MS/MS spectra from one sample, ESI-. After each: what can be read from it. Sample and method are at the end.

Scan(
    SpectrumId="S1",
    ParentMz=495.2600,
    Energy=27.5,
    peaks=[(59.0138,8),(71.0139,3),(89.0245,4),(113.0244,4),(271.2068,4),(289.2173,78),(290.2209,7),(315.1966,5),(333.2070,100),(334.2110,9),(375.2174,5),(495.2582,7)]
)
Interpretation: C26H39O9-; most likely C26H40O9 as [M-H]-. No structure assigned.

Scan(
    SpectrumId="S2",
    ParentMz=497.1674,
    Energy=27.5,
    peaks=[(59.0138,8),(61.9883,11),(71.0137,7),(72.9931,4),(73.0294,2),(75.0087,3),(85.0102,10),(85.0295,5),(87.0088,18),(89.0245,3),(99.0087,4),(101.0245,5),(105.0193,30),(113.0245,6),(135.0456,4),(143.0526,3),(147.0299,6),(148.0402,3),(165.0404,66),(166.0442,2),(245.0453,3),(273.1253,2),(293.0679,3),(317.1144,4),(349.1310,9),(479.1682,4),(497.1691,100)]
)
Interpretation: Low-mass fragments fit 113.0245 C5H5O3-, 105.0193 C3H5O4-, 101.0245 C4H5O3-, 99.0087 C4H3O3-, 89.0245 C3H5O3-, 87.0088 C3H3O3-, 85.0295 C4H5O2-, 72.9931 C2HO3-, 71.0137 C3H3O2-, 59.0138 C2H3O2-.

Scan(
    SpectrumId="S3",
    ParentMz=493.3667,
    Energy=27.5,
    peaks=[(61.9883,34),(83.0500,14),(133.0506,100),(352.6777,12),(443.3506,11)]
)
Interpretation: Tentative composition C26H54O6P-.

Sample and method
Source given for the study: Pterocarpus macrocarpus
Mass spectrometer: Q Exactive
Study: Reference metabolome of Pterocarpus macrocarpus, several tissues, redundant spectra removed
